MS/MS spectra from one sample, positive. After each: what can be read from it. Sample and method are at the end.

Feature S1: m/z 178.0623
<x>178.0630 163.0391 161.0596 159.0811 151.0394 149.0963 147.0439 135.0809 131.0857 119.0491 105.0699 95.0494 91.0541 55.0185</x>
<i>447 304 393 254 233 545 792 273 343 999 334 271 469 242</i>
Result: Fragments with one fitting formula: 105.0699 C8H9+, 95.0494 C6H7O+. Retention time: 2.2 min.

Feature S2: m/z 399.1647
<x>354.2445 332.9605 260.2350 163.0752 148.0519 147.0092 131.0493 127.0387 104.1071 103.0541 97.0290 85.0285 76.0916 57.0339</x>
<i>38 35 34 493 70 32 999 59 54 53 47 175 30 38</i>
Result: [M+H-H2O]+ of C19H28O10; a weak lead is COc1cc(C=CCO)ccc1OC(CO)COC1OC(CO)C(O)C(O)C1O or something close to it. Confidence 0.50. Retention time: 2.2 min.
Candidates for C19H28O10 [M+H-H2O]+, with the chance of each: COc1cc(C=CCO)ccc1OC(CO)COC1OC(CO)C(O)C(O)C1O 0.14; COc1cc(C=CCOC(CO)COC2OC(CO)C(O)C(O)C2O)ccc1O 0.04; not listed 0.82
Peaks: 85.0285: C4H5O2+; 97.0290: C5H5O2+; 103.0541: C8H7+; 127.0387: C6H7O3+; 131.0493: C9H7O+; 163.0752: C10H11O2+

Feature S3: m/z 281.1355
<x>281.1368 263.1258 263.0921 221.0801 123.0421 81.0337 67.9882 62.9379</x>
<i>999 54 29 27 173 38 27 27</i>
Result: Ion formula probably C13H22NaO5+. Confidence 0.68. Retention time: 2.3 min.
Peaks: 81.0337: C5H5O+; 123.0421: C5H8NaO2+; 263.1258: C13H20NaO4+ (H2O lost); 281.1368: C13H22NaO5+ (precursor)

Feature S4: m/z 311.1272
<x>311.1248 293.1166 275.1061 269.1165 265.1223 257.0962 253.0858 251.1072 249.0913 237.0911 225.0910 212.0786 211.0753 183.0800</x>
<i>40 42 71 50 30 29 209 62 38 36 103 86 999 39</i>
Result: Ion formula probably C19H19O4+. This scan alone may not settle the call. Confidence 0.85. Retention time: 2.3 min.
Peaks: 211.0753: C14H11O2+; 225.0910: C15H13O2+ (C4H6O2 lost); 251.1072: C17H15O2+ (C2H4O2 lost); 253.0858: C16H13O3+ (C3H6O lost); 269.1165: C17H17O3+ (C2H2O lost); 275.1061: C19H15O2+ (2 H2O lost); 293.1166: C19H17O3+ (H2O lost); 311.1248: C19H19O4+ (precursor)

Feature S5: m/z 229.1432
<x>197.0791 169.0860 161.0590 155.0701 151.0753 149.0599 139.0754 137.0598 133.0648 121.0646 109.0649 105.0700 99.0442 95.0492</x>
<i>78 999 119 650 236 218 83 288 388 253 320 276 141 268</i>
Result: Ion formula probably C12H21O4+. Confidence 0.88. Retention time: 2.3 min.
Peaks: 95.0492: C6H7O+; 99.0442: C5H7O2+; 105.0700: C8H9+; 109.0649: C7H9O+; 121.0646: C8H9O+; 133.0648: C9H9O+ (C3H12O3 lost); 139.0754: C8H11O2+ (C4H10O2 lost); 149.0599: C9H9O2+ (C3H12O2 lost); 151.0753: C9H11O2+ (C3H10O2 lost); 155.0701: C8H11O3+ (C4H10O lost); 169.0860: C9H13O3+ (C3H8O lost)

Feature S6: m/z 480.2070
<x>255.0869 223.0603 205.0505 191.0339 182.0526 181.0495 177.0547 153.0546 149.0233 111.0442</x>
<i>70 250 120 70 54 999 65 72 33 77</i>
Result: Ion formula probably C20H34NO12+. Confidence 0.75. Retention time: 2.3 min.
Peaks: 111.0442: C6H7O2+; 153.0546: C8H9O3+; 177.0547: C10H9O3+; 181.0495: C9H9O4+; 191.0339: C10H7O4+; 205.0505: C11H9O4+; 223.0603: C11H11O5+; 255.0869: C12H15O6+

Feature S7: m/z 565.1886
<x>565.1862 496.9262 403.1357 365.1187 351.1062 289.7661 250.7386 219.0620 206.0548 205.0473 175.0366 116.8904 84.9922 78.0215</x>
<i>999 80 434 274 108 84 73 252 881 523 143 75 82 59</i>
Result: [M+Na]+ of C25H34O13; a weak lead is COc1cc(C(O)C(CO)Oc2c(OC)cc(CO)cc2OC)ccc1OC1OC(CO)C(O)C(O)C1O or something close to it. Confidence 0.50. Retention time: 2.3 min.
Candidates for C25H34O13 [M+Na]+, with the chance of each: COc1cc(C(O)C(CO)Oc2c(OC)cc(CO)cc2OC)ccc1OC1OC(CO)C(O)C(O)C1O 0.27; not listed 0.73
Peaks: 84.9922: C3HO3+; 175.0366: C8H8NaO3+; 205.0473: C9H10NaO4+; 206.0548: C9H11NaO4+•; 219.0620: C10H12NaO4+; 351.1062: C17H19O8+; 403.1357: C19H24NaO8+; 565.1862: C25H34NaO13+ (precursor)

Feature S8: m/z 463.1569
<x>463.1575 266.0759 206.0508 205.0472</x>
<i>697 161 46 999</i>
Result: [M+Na]+ of C21H28O10; best candidate, uncertain: COc1cc(C(O)C(CO)Oc2c(OC)cc(C(O)C(O)CO)cc2OC)ccc1O. Confidence 0.59. Retention time: 2.4 min.
Candidates for C21H28O10 [M+Na]+, with the chance of each: COc1cc(C(O)C(CO)Oc2c(OC)cc(C(O)C(O)CO)cc2OC)ccc1O 0.59; not listed 0.41
Peaks: 205.0472: C9H10NaO4+; 266.0759: C11H15NaO6+•; 463.1575: C21H28NaO10+ (precursor)

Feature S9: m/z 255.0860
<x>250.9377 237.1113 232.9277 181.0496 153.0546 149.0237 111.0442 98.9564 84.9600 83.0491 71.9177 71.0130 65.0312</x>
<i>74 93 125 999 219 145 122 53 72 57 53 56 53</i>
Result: C12H15O6+; most likely C12H14O6 as [M+H]+. No structure assigned. Confidence 0.85. Retention time: 2.4 min.
Peaks: 71.0130: C3H3O2+; 83.0491: C5H7O+; 111.0442: C6H7O2+; 149.0237: C8H5O3+; 153.0546: C8H9O3+; 181.0496: C9H9O4+ (C3H6O2 lost)

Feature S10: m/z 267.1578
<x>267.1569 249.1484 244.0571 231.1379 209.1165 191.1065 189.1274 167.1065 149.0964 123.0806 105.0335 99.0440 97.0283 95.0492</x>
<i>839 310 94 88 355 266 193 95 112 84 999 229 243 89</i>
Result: Precursor loses H2O to 249.1484. Ranked ion formulas (unconfirmed): C15H23O4+, score 0.89. Under C15H23O4+: main product ions: 249.1484 C15H21O3+, 231.1379 C15H19O2+, 209.1165 C12H17O3+, 191.1065 C12H15O2+, 189.1274 C13H17O+, 167.1065 C10H15O2+, 149.0964 C10H13O+, 123.0806 C8H11O+, 105.0335 C7H5O+, 99.0440 C5H7O2+, 97.0283 C5H5O2+, 95.0492 C6H7O+. Retention time: 2.4 min.

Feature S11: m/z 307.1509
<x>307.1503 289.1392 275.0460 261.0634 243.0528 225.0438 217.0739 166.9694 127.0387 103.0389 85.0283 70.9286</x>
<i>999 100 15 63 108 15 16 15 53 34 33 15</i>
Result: Fragments with one fitting formula: 127.0387 C6H7O3+, 103.0389 C4H7O3+, 85.0283 C4H5O2+. Retention time: 2.4 min.

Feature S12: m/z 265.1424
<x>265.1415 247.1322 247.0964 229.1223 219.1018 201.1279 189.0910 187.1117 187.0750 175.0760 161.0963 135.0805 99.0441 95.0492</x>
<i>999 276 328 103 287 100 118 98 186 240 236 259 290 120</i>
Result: Precursor loses H2O to 247.1322, 2 H2O to 229.1223, C2H6O to 219.1018, CH2O2 + H2O to 201.1279. Fragments with one fitting formula: 135.0805 C9H11O+, 99.0441 C5H7O2+, 95.0492 C6H7O+. Retention time: 2.5 min.

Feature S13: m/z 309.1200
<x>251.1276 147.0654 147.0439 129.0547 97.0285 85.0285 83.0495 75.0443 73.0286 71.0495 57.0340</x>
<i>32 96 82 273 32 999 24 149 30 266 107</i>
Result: Fragments with one fitting formula: 147.0654 C6H11O4+, 129.0547 C6H9O3+, 85.0285 C4H5O2+, 75.0443 C3H7O2+, 71.0495 C4H7O+, 57.0340 C3H5O+. Retention time: 2.5 min.

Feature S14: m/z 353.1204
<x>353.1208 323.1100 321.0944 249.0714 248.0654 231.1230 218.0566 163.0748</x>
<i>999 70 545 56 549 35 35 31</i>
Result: Ion formula probably C15H22NaO8+. Confidence 0.87. Retention time: 2.5 min.
Peaks: 163.0748: C10H11O2+; 231.1230: C11H19O5+; 248.0654: C11H13NaO5+•; 321.0944: C14H18NaO7+ (CH4O lost); 323.1100: C14H20NaO7+ (CH2O lost); 353.1208: C15H22NaO8+ (precursor)

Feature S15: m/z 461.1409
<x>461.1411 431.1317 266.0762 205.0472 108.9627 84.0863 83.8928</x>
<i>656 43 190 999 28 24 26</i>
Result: C21H26NaO10+; most likely C21H26O10 as [M+Na]+. No structure assigned. Confidence 0.87. Retention time: 2.5 min.
Candidates for C21H26O10 [M+Na]+, with the chance of each: COc1cc(C(=O)C(CO)Oc2c(OC)cc(C(O)C(O)CO)cc2OC)ccc1O (in silico) 0.23; not listed 0.77
Peaks: 205.0472: C9H10NaO4+; 266.0762: C11H15NaO6+•; 431.1317: C20H24NaO9+ (CH2O lost); 461.1411: C21H26NaO10+ (precursor)

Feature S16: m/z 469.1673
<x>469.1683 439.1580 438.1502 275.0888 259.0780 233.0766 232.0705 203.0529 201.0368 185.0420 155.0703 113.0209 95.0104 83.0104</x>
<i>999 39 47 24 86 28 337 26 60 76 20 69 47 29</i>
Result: [M+Na]+ of C20H30O11; a weak lead is COc1cc(C=CCO)cc(OC)c1OC(CO)COC1OC(CO)C(O)C(O)C1O or something close to it. Class: Organooxygen compounds. Confidence 0.65. Retention time: 2.5 min.
Candidates for C20H30O11 [M+Na]+, with the chance of each: COc1cc(C=CCO)cc(OC)c1OC(CO)COC1OC(CO)C(O)C(O)C1O 0.65; not listed 0.35
Peaks: 83.0104: C2H4NaO2+; 95.0104: C3H4NaO2+; 113.0209: C3H6NaO3+; 155.0703: C8H11O3+; 185.0420: C6H10NaO5+; 201.0368: C6H10NaO6+; 203.0529: C6H12NaO6+; 232.0705: C11H13NaO4+•; 259.0780: C9H16NaO7+; 275.0888: C13H16NaO5+; 438.1502: C19H27NaO10+•; 439.1580: C19H28NaO10+ (CH2O lost); 469.1683: C20H30NaO11+ (precursor)

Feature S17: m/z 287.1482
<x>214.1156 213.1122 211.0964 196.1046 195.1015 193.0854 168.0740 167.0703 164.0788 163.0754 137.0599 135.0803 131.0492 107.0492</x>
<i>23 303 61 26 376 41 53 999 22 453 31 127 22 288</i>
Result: C14H23O6+; most likely C14H22O6 as [M+H]+. No structure assigned. Confidence 0.86. Retention time: 2.5 min.
Candidates for C14H22O6 [M+H]+, with the chance of each: COc1cc(CCCO)cc(OC)c1OC(CO)CO 0.14; not listed 0.86
Peaks: 107.0492: C7H7O+; 135.0803: C9H11O+; 167.0703: C9H11O3+; 193.0854: C11H13O3+ (C3H10O3 lost); 195.1015: C11H15O3+ (C3H8O3 lost); 211.0964: C11H15O4+ (C3H8O2 lost); 213.1122: C11H17O4+ (C3H6O2 lost)

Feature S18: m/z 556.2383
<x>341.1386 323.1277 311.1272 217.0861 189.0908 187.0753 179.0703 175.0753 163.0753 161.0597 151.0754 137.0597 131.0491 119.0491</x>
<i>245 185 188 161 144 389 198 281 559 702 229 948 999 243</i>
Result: [M+NH4]+ of C26H34O12; a weak lead is COc1cc(C(OC2OC(CO)C(O)C(O)C2O)C(CO)Oc2ccc(C=CCO)cc2OC)ccc1O or something close to it. Confidence 0.53. Retention time: 2.5 min.
Candidates for C26H34O12 [M+NH4]+, with the chance of each: Citrusin A, COc1cc(C=CCO)ccc1OC(CO)C(O)c1ccc(OC2OC(CO)C(O)C(O)C2O)c(OC)c1 0.30; COc1ccc(C(OC2OC(CO)C(O)C(O)C2O)C(CO)Oc2ccc(C=CCO)cc2OC)cc1O 0.13; COc1cc(C(OC2OC(CO)C(O)C(O)C2O)C(CO)Oc2ccc(C=CCO)cc2OC)ccc1O 0.11; COc1cc(C(O)C(CO)Oc2ccc(C=CCOC3OC(CO)C(O)C(O)C3O)cc2OC)ccc1O 0.07; COc1cc(C(O)C(COC2OC(CO)C(O)C(O)C2O)Oc2ccc(C=CCO)cc2OC)ccc1O 0.07; not listed 0.32
Peaks: 119.0491: C8H7O+; 131.0491: C9H7O+; 137.0597: C8H9O2+; 151.0754: C9H11O2+; 161.0597: C10H9O2+; 163.0753: C10H11O2+; 175.0753: C11H11O2+; 179.0703: C10H11O3+; 187.0753: C12H11O2+; 189.0908: C12H13O2+; 217.0861: C13H13O3+

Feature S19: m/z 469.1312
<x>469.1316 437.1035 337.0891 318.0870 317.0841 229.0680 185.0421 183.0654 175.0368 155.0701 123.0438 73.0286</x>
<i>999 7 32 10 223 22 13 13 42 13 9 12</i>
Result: [M+Na]+ of C19H26O12; probably Gaultherin, COC(=O)c1ccccc1OC1OC(COC2OCC(O)C(O)C2O)C(O)C(O)C1O or a near isomer. Class: Organooxygen compounds. Confidence 0.89. Retention time: 2.5 min.
Candidates for C19H26O12 [M+Na]+, with the chance of each: Gaultherin, COC(=O)c1ccccc1OC1OC(COC2OCC(O)C(O)C2O)C(O)C(O)C1O 0.40; not listed 0.60
Peaks: 73.0286: C3H5O2+; 123.0438: C7H7O2+; 155.0701: C8H11O3+; 175.0368: C8H8NaO3+; 183.0654: C9H11O4+; 185.0421: C6H10NaO5+; 229.0680: C8H14NaO6+; 317.0841: C11H18NaO9+; 337.0891: C14H18NaO8+; 469.1316: C19H26NaO12+ (precursor)

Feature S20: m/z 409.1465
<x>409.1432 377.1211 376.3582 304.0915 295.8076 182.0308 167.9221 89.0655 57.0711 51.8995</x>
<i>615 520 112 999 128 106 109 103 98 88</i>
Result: Precursor loses CH4O to 377.1211. Ranked ion formulas (unconfirmed): C24H25O4S+, score 0.08. Retention time: 2.6 min.

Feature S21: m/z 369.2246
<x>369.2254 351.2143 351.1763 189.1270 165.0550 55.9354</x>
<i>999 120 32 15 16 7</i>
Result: Precursor loses H2O to 351.2143. Ranked ion formulas (unconfirmed): C18H34NaO6+, score 0.51. Top candidate: [M+Na]+ of C18H34O6. Under C18H34NaO6+: fragment formulas: 351.2143 C18H32NaO5+, 189.1270 C13H17O+, 165.0550 C9H9O3+. Retention time: 2.6 min.

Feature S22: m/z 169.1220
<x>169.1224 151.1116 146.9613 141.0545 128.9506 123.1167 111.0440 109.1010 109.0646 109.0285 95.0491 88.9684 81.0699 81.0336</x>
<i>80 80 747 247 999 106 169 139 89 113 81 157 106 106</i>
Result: C10H17O2+; most likely C10H16O2 as [M+H]+. No structure assigned. Much of the strong signal is not assigned to this ion. Retention time: 2.7 min.

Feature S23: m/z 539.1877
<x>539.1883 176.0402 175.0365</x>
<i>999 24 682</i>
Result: Ion formula probably C27H32NaO10+. Confidence 0.67. Retention time: 2.7 min.
Candidates for C27H32O10 [M+Na]+, with the chance of each: COc1cc(C(O)C(CO)Oc2ccc(C(O)C(CO)c3ccc(O)c(OC)c3)cc2OC)ccc1O 0.29; not listed 0.71
Peaks: 175.0365: C8H8NaO3+; 539.1883: C27H32NaO10+ (precursor)

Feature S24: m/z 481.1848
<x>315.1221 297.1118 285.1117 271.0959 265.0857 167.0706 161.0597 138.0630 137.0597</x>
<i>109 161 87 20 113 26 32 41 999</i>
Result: Ion formula probably C27H29O8+. Confidence 0.86. Retention time: 2.7 min.
Peaks: 137.0597: C8H9O2+; 265.0857: C17H13O3+; 285.1117: C17H17O4+; 297.1118: C18H17O4+; 315.1221: C18H19O5+

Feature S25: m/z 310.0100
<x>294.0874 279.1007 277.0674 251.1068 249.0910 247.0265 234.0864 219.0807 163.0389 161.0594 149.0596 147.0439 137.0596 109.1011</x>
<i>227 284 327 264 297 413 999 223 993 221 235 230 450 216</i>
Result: Fragments with one fitting formula: 109.1011 C8H13+. Retention time: 2.7 min.

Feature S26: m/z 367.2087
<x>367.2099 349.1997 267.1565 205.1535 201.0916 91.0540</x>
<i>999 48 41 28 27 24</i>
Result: Ion formula probably C18H32NaO6+. Confidence 0.83. Retention time: 2.7 min.
Peaks: 91.0540: C7H7+; 201.0916: C13H13O2+; 267.1565: C13H24NaO4+; 367.2099: C18H32NaO6+ (precursor)

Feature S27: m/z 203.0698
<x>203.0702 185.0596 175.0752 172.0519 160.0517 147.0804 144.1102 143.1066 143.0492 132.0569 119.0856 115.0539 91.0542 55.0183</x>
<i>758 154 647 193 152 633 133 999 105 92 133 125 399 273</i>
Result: Ion formula C12H11O3+; adduct and structure open. Confidence 1.00. Retention time: 2.7 min.
Peaks: 55.0183: C3H3O+; 91.0542: C7H7+; 115.0539: C9H7+ (C3H4O3 lost); 119.0856: C9H11+ (C3O3 lost); 143.0492: C10H7O+ (C2H4O2 lost); 147.0804: C10H11O+ (C2O2 lost); 160.0517: C10H8O2+•; 172.0519: C11H8O2+•; 175.0752: C11H11O2+ (CO lost); 185.0596: C12H9O2+ (H2O lost); 203.0702: C12H11O3+ (precursor)

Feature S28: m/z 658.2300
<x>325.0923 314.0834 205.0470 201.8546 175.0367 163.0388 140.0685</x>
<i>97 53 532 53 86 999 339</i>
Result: Ranked ion formulas (unconfirmed): C27H41NNaO16+, score 0.28. Retention time: 2.7 min.

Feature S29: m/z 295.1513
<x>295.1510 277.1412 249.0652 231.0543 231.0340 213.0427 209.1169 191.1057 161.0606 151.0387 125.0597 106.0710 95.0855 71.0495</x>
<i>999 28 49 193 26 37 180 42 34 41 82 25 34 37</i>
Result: Ion formula probably C14H24NaO5+. This scan alone may not settle the call. Confidence 0.69. Retention time: 2.7 min.
Peaks: 71.0495: C4H7O+; 95.0855: C7H11+; 125.0597: C7H9O2+; 151.0387: C8H7O3+; 161.0606: C10H9O2+; 191.1057: C12H15O2+; 209.1169: C12H17O3+ (C2H7NaO2 lost); 277.1412: C14H22NaO4+ (H2O lost); 295.1510: C14H24NaO5+ (precursor)

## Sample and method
Instrument: Q Exactive
Preparation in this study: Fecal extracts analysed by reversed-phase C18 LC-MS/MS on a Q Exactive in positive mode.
Sample metadata: run type: medium control
Dataset: ONR Primary - Rat - fecal
